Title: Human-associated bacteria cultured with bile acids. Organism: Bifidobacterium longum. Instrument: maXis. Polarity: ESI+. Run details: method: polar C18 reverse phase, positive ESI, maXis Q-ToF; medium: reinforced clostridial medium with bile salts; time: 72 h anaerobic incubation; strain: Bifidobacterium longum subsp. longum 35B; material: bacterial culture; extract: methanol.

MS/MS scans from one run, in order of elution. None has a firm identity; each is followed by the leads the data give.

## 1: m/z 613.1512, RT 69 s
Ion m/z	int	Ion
97.0282	53.2	C5H5O2+
98.0308	4.5
112.0866	3.4
127.0874	12.5	C6H11N2O+
128.0911	4.7
136.0619	100.0	C5H6N5+
137.0614	9.8
153.0482	3.4
155.0795	9.6
213.0177	9.2
215.1374	5.4
227.1145	4.2
249.1179	3.5
250.0944	5.0
268.1034	6.6
286.1376	6.5
310.1234	4.0
348.0706	9.8
366.1475	3.9
399.1712	5.7
462.0980	17.2
463.1129	11.4
486.2271	5.3
501.7145	3.4
515.9482	3.7
540.7380	3.4
610.2825	6.5
611.2963	3.5
Interpretation: Likely formula C20H25N10O11P ([M+H]+, ion C20H26N10O11P+). Class: Purine nucleotides. (p = 0.70).
Structure candidates for C20H25N10O11P [M+H]+, most likely first: Nc1nc2c(ncn2C2OC(COP(=O)(O)OC3C(CO)OC(n4cnc5c(N)ncnc54)C3O)C(O)C2O)c(=O)[nH]1 (0.22) | Nc1nc2c(ncn2C2OC(CO)C(O)C2OP(=O)(O)OCC2OC(n3cnc4c(N)ncnc43)C(O)C2O)c(=O)[nH]1 (0.13) | Nc1nc2c(ncn2C2OC(CO)C(OP(=O)(O)OCC3OC(n4cnc5c(N)ncnc54)C(O)C3O)C2O)c(=O)[nH]1 (0.10) | COOC1OC(n2cnc3c(N)ncnc32)C(O)C1OP(=O)(O)OCC1OC(n2cnc3c(N)ncnc32)C(O)C1O (0.04) | N=C1N=C2C(N=CN2C2OC(CO)C(OP(=O)(O)OCC3OC(n4cnc5c(N)ncnc54)C(O)C3O)C2O)C(=O)N1 (0.04) | none of these (0.47)

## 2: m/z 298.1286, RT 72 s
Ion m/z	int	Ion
84.0794	3.7
87.0319	5.0
91.0540	6.5	C7H7+
97.0283	6.9	C5H5O2+
103.0547	4.7	C8H7+
105.0692	4.0	C8H9+
107.0477	3.6
120.0807	17.6	C8H10N+
129.1037	4.3
130.0649	12.6	C9H8N+
131.0594	12.2
132.0801	22.8	C9H10N+
134.0961	6.4	C9H12N+
136.0616	100.0
137.0560	2.8
144.0792	11.7
145.0861	3.2
156.0803	12.2	C11H10N+
162.0944	3.3
166.0679	3.0
170.0950	6.0
198.0926	9.2
216.1034	14.9
234.1126	55.6	C13H16NO3+ loss of CH2O2 + H2O
235.1169	7.3
262.1068	23.0	C14H16NO4+ loss of 2 H2O
263.1123	3.7
280.1174	8.8	C14H18NO5+ loss of H2O
Interpretation: Likely formula C14H19NO6 ([M+H]+, ion C14H20NO6+). Class: Carboxylic acids and derivatives. (p = 0.89).
Structure candidates for C14H19NO6 [M+H]+, most likely first: O=C(O)C(Cc1ccccc1)NCC1(O)OCC(O)C1O (0.38) | O=CC(O)C(O)C(O)CNC(Cc1ccccc1)C(=O)O (in silico) (0.03) | none of these (0.59)

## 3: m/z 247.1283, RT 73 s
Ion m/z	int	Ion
84.0437	30.5	C4H6NO+
84.0808	34.3	C5H10N+
85.0386	21.5	C3H5N2O+
86.0963	81.9	C5H12N+
88.0401	36.6	C3H6NO2+
95.0621	9.8
104.0524	10.5
108.0460	13.8
110.0242	21.3	C5H4NO2+
110.0763	7.4
116.0693	20.8
120.0822	10.2
124.0398	10.4	C6H6NO2+
125.0745	14.0
126.0347	11.0
132.1026	9.5	C6H14NO2+
140.0722	12.3
141.1016	20.4	C7H13N2O+
154.0740	10.2	C7H10N2O2+•
156.0749	8.4
156.1006	32.4
158.0938	10.2
166.0863	24.5	C9H12NO2+ loss of CH7NO3
170.0984	7.2
175.1218	10.6
181.0971	100.0	C9H13N2O2+ loss of CH6O3
183.1148	9.9
201.1252	16.3
Interpretation: Likely aspartylleucine, CC(C)CC(NC(=O)C(N)CC(=O)O)C(=O)O or a close isomer (C10H18N2O5, [M+H]+). (p = 0.75).
Structure candidates for C10H18N2O5 [M+H]+, most likely first: aspartylleucine, CC(C)CC(NC(=O)C(N)CC(=O)O)C(=O)O (0.35) | Asp-Ile, CCC(C)C(NC(=O)C(N)CC(=O)O)C(=O)O (0.04) | none of these (0.61)

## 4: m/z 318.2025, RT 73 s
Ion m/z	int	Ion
84.0446	6.7	C4H6NO+
84.0799	6.4	C5H10N+
86.0966	100.0	C5H12N+
87.0546	4.4	C3H7N2O+
87.0974	5.5
93.0446	4.1	C5H5N2+
102.0536	4.9
110.0707	9.5	C5H8N3+
120.0854	3.7
128.1067	7.0	C7H14NO+
129.1021	11.2	C6H13N2O+
130.0475	2.8
130.0850	3.3
143.1177	11.1	C7H15N2O+
145.0638	3.1
159.0761	4.8	C6H11N2O3+
171.1075	4.3
173.1284	31.4	C8H17N2O2+
174.1342	3.8
175.1179	4.9
183.1113	3.3
185.1646	23.4	C10H21N2O+
192.1004	3.3
215.1390	13.6	C10H19N2O3+
219.1379	3.0
222.1304	3.1
227.1170	3.3
237.0837	3.9
Interpretation: Likely formula C14H27N3O5 ([M+H]+, ion C14H28N3O5+). (p = 0.86).
Structure candidates for C14H27N3O5 [M+H]+, most likely first: Val-Leu-Ser, CC(C)CC(NC(=O)C(N)C(C)C)C(=O)NC(CO)C(=O)O (0.07) | Leu-Ser-Val, CC(C)CC(N)C(=O)NC(CO)C(=O)NC(C(=O)O)C(C)C (0.04) | Ser-Leu-Val, CC(C)CC(NC(=O)C(N)CO)C(=O)NC(C(=O)O)C(C)C (0.04) | Val-Ile-Ser, CCC(C)C(NC(=O)C(N)C(C)C)C(=O)NC(CO)C(=O)O (0.03) | none of these (0.82)

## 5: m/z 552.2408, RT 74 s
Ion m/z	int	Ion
84.0441	21.0	C4H6NO+
84.0831	19.1
86.0953	23.9
129.1030	21.6	C6H13N2O+
159.0771	21.6	C6H11N2O3+
178.0821	17.7	C5H12N3O4+
195.1508	39.5
196.1370	19.7
198.0746	17.7
203.1177	18.3	C12H15N2O+
212.0954	20.4	C13H12N2O+•
230.1356	100.0
231.1411	17.3
241.0832	31.4	C10H13N2O5+
246.0974	31.2	C10H16NO6+
249.1222	17.0	C13H17N2O3+
259.0932	26.2	C10H15N2O6+
285.1245	18.9	C16H17N2O3+
292.0979	27.2
293.1488	33.1	C15H21N2O4+
305.1492	19.5
310.1316	28.7
321.1424	17.3
323.1597	32.4	C16H23N2O5+
333.1418	36.4	C14H23NO8+•
468.1983	84.8	C21H30N3O9+ loss of CH8O4
469.1988	23.5
498.2140	37.6
Interpretation: Tentative composition C22H38N3O13+. A better scan would help confirm this. (p = 0.72)

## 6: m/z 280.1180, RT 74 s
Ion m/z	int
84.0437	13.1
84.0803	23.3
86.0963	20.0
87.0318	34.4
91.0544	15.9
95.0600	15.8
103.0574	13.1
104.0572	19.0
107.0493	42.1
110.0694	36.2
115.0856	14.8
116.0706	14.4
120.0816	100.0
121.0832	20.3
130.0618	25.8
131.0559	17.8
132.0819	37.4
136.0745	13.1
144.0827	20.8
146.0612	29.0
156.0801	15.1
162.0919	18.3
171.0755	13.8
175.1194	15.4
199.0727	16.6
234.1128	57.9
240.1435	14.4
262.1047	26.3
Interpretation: The ion is C14H18NO5+.

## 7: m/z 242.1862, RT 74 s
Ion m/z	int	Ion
84.0431	24.5
84.0803	100.0	C5H10N+
85.0397	47.0	C3H5N2O+
86.0959	70.2	C5H12N+
96.0810	15.8	C6H10N+
97.0275	10.9	C5H5O2+
102.0539	11.5
103.0529	12.3
110.0720	39.7	C5H8N3+
112.0780	29.1
113.0358	12.8
113.1036	31.0
114.1102	21.1
120.0786	22.9
127.0515	42.1
129.1018	22.3	C6H13N2O+
141.0738	11.9
141.1015	98.6	C7H13N2O+
147.1134	12.5	C6H15N2O2+ loss of C6H9N
152.1447	36.4
169.0984	19.8
181.0342	12.5
181.0974	84.0
197.1637	25.1	C11H21N2O+ loss of CH3NO
205.0964	15.6
210.0882	10.9
225.1590	98.6	C12H21N2O2+ loss of NH3
240.1018	50.8
Interpretation: Tentative composition C12H24N3O2+. (p = 0.89).
Structure candidates for C12H25N3O3 [M+H-H2O]+, most likely first: H-Lys-Leu-OH, CC(C)CC(NC(=O)C(N)CCCCN)C(=O)O (0.23) | none of these (0.77)

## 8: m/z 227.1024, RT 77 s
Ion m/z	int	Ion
84.0440	100.0	C4H6NO+
84.0812	32.9	C5H10N+
85.0388	10.8	C3H5N2O+
86.0967	16.8	C5H12N+
104.0603	8.1
107.0470	8.0
110.0705	9.8
112.0439	6.1
112.0781	12.1
113.0704	7.6	C5H9N2O+
116.0704	42.8	C5H10NO2+
117.9459	5.7
120.0077	7.8
120.0801	10.0	C8H10N+
123.9428	7.5
129.1019	7.8	C6H13N2O+ loss of C4H2O3
135.0542	9.6
137.0698	6.8
138.0895	7.3
144.0682	10.3	C9H8N2+•
150.0567	7.0
166.0334	7.5
169.0994	11.5
176.9728	5.7
181.0997	6.5
182.0267	6.1
184.0747	6.6
191.1346	5.7
Interpretation: Likely formula C10H14N2O4 ([M+H]+, ion C10H15N2O4+). Class: Carboxylic acids and derivatives. (p = 0.77)

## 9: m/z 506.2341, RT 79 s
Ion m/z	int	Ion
86.0975	14.2
102.0563	14.1
116.0705	34.2	C5H10NO2+
129.1002	13.3
150.0923	46.2	C9H12NO+
164.1058	15.8
180.1020	13.7	C10H14NO2+
187.1082	16.6	C8H15N2O3+
198.1117	22.3	C10H16NO3+
210.0764	18.2	C10H12NO4+
216.1226	87.5	C10H18NO4+
225.1226	29.8	C11H17N2O3+
227.1062	20.1	C15H15O2+
234.1329	19.9	C10H20NO5+
246.0932	12.8	C5H16N3O8+
279.1340	100.0	C14H19N2O4+
280.1373	19.0
281.1547	11.9	C19H21O2+
306.1427	11.0
307.1308	51.3
309.1437	27.4	C15H21N2O5+
327.1550	19.0	C15H23N2O6+
345.1691	12.5	C20H25O5+
355.1520	28.5	C19H21N3O4+•
371.1420	13.0
373.1588	15.0	C16H25N2O8+
422.1898	48.3
452.2021	13.3	C21H30N3O8+ loss of 3 H2O
Interpretation: Likely formula C21H35N3O11 ([M+H]+, ion C21H36N3O11+). (p = 0.74).
Structure candidates for C21H35N3O11 [M+H]+, most likely first: CC(C)C(NCC(=O)C(O)C(O)C(O)CO)C(=O)NC(CCC(=O)O)C(=O)N1CCCC1C(=O)O (in silico) (0.13) | none of these (0.87)

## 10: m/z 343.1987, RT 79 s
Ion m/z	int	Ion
84.0443	22.6	C4H6NO+
84.0808	5.1	C5H10N+
86.0971	23.2	C5H12N+
102.0542	37.2	C4H8NO2+
110.0721	5.6	C5H8N3+
116.0702	100.0	C5H10NO2+
117.0718	4.1
120.0807	3.4
127.0870	30.3	C6H11N2O+
129.0667	4.8	C5H9N2O2+
129.1013	8.8	C6H13N2O+
130.0521	5.4
136.0791	3.5
150.0907	4.7	C9H12NO+
155.0803	16.3
156.1027	4.8	C8H14NO2+
181.0970	13.7	C9H13N2O2+
185.1642	7.9	C10H21N2O+
187.1081	56.5	C8H15N2O3+
188.1101	5.3
201.1231	52.4	C9H17N2O3+
209.0920	7.2	C10H13N2O3+
215.1337	4.0
227.1022	48.7	C10H15N2O4+
228.1053	4.6
229.1177	21.0	C10H17N2O4+
230.1184	7.1
244.1276	13.0
Interpretation: Likely formula C15H26N4O5 ([M+H]+, ion C15H27N4O5+). (p = 0.75)

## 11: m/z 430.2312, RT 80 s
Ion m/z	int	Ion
84.0442	18.6	C4H6NO+
86.0616	43.2
86.0969	68.0	C5H12N+
101.0706	15.2	C4H9N2O+
102.0548	22.8	C4H8NO2+
110.0724	35.1
127.0506	14.0	C5H7N2O2+
129.1020	77.1	C6H13N2O+
130.0502	54.9	C5H8NO3+
130.0892	15.4
141.0698	20.5	C11H9+
143.0826	86.2
147.0769	66.0	C5H11N2O3+
152.0576	31.3	C7H8N2O2+•
157.0973	15.0	C7H13N2O2+
159.0745	17.1
171.0751	100.0	C5H9N5O2+•
172.0797	15.7
173.0597	16.1	C11H9O2+
185.0929	24.6	C8H13N2O3+
187.1078	24.6	C8H15N2O3+
201.1234	30.5	C9H17N2O3+
211.1070	14.8	C10H15N2O3+
231.0911	16.5	C16H11N2+
268.1082	14.4	C15H14N3O2+
284.1582	25.7
356.1885	16.5
430.2315	16.7	C18H32N5O7+ precursor
Interpretation: Likely formula C18H31N5O7 ([M+H]+, ion C18H32N5O7+). A better scan would help confirm this. (p = 0.91)

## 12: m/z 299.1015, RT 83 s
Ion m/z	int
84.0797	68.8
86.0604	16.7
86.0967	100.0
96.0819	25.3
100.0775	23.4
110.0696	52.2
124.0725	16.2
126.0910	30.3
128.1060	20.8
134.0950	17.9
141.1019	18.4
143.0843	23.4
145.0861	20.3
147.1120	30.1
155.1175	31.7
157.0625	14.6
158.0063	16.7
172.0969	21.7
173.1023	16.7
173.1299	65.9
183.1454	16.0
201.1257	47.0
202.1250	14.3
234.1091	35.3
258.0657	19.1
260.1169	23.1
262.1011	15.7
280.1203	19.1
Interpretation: Losses from the precursor: H3PO4 to 201.1257. Small ions: 173.1023 C6H13N4O2+, 147.1120 C6H15N2O2+, 145.0861 C7H13O3+, 86.0967 C5H12N+, 86.0604 C4H8NO+. No formula scored well. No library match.

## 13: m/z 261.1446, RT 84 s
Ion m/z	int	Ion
84.0441	100.0	C4H6NO+
84.0814	23.0	C5H10N+
86.0965	42.8	C5H12N+
87.0996	6.2
91.0551	13.0	C7H7+
96.0818	6.9
97.0366	5.4
102.0548	10.6	C4H8NO2+
110.0716	32.1
115.0870	10.7	C5H11N2O+
120.0810	5.4	C8H10N+
121.0841	5.6
129.0670	8.4
129.1034	24.9
132.1014	22.1	C6H14NO2+
138.0550	8.4	C7H8NO2+
139.0879	6.4
144.1289	5.6
166.0559	7.2
185.0996	7.5
197.1269	26.4
200.1537	7.2
215.1386	5.6	C10H19N2O3+ loss of CH2O2
216.1220	5.8	C10H18NO4+ loss of CH3NO
227.1122	7.3
227.1589	5.8
243.1299	7.4
244.1684	8.8
Interpretation: Likely formula C11H20N2O5 ([M+H]+, ion C11H21N2O5+). Class: Carboxylic acids and derivatives. (p = 0.78).
Structure candidates for C11H20N2O5 [M+H]+, most likely first: Glu-Leu, CC(C)CC(NC(=O)C(N)CCC(=O)O)C(=O)O (0.21) | gamma-Glu-Ile, CCC(C)C(NC(=O)CCC(N)C(=O)O)C(=O)O (0.04) | gamma-Glutamylleucine, CC(C)CC(NC(=O)CCC(N)C(=O)O)C(=O)O (0.04) | glutamylisoleucine, CCC(C)C(NC(=O)C(N)CCC(=O)O)C(=O)O (0.03) | none of these (0.68)

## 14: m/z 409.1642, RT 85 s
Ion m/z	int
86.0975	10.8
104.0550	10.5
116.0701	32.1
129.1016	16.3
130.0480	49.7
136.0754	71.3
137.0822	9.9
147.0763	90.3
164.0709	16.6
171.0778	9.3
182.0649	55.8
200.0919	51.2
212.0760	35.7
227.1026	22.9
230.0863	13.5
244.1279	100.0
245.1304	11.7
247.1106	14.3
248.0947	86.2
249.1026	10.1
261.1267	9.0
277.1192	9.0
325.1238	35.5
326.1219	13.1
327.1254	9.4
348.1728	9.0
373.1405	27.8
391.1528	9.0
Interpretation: Losses from the precursor: C6H10O5 to 247.1106. Small ions: 147.0763 C5H11N2O3+, 116.0701 C5H10NO2+. No formula scored well. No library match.

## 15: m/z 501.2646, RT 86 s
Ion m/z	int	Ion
86.0959	32.7	C5H12N+
116.0696	41.6	C5H10NO2+
150.0919	31.3	C9H12NO+
157.1328	66.6	C8H17N2O+
180.1020	35.9	C10H14NO2+
186.1316	13.6
197.1297	13.6
198.1120	27.1	C10H16NO3+
201.1240	16.0	C9H17N2O3+
203.1040	100.0	C9H11N6+
216.1233	73.5
225.1237	24.5	C11H17N2O3+
227.1002	24.3
241.0850	19.5	C15H13O3+
255.1112	13.4
265.1192	17.7
279.1336	77.9	C14H19N2O4+
281.1515	21.2
283.0913	23.1	C12H15N2O6+
291.1315	14.0
307.1291	42.5	C15H19N2O5+
309.1456	32.7	C15H21N2O5+
322.1373	18.8
345.1617	23.6
355.1531	17.4	C19H21N3O4+•
373.1664	13.5
422.1944	25.7	C20H28N3O7+ loss of CH9N3O
452.2013	16.3
Interpretation: Likely formula C21H36N6O8 ([M+H]+, ion C21H37N6O8+). (p = 0.82)
